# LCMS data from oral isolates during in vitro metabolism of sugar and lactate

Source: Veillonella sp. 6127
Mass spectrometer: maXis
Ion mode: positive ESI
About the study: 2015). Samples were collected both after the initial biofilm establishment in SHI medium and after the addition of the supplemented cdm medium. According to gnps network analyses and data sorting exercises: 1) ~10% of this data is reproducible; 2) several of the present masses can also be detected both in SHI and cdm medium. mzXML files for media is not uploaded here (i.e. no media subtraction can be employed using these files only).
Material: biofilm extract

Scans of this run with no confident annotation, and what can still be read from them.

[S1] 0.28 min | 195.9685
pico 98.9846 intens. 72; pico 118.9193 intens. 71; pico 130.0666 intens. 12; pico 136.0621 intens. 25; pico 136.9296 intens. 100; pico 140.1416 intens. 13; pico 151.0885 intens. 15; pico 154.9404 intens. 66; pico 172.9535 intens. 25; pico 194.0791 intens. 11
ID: Likely inorganic or metal-containing ion. (p = 0.80)

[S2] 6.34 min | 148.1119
pico 95.0260 intens. 4; pico 105.0336 intens. 7; pico 106.0037 intens. 9; pico 119.0716 intens. 5; pico 120.0800 intens. 5 <C8H10N+ (loss of C2H4)>; pico 124.0143 intens. 10; pico 131.0012 intens. 5; pico 134.0954 intens. 34 <C9H12N+ (loss of CH2)>; pico 135.1042 intens. 100; pico 148.1122 intens. 6 <precursor>
ID: Tentative composition C10H14N+. (p = 0.60).
Structure candidates for C10H14N [M]+, most likely first: 25% 6-ethyl-2,3-dihydro-1H-indolizin-4-ium, CCc1ccc2[n+](c1)CCC2 | 4% 1-methyl-5,6,7,8-tetrahydroquinolin-1-ium, C[n+]1cccc2c1CCCC2 | 71% something else

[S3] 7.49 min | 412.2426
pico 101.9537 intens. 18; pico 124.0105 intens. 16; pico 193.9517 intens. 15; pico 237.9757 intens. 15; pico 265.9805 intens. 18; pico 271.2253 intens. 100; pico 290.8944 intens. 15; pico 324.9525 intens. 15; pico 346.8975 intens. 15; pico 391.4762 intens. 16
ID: Tentative composition C18H39NO7P+. This scan alone may not settle the call. Much of the strong signal is not assigned to this ion.

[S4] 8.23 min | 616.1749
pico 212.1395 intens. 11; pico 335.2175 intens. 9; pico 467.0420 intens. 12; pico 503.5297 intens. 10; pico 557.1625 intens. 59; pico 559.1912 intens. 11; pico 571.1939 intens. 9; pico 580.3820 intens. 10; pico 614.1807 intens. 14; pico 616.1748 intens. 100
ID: Not annotated.

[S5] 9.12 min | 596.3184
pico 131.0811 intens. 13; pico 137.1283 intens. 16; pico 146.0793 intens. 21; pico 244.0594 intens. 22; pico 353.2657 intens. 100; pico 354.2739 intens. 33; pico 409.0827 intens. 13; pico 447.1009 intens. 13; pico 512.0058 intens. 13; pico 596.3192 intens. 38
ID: Small ions: 146.0793 C6H12NO3+.
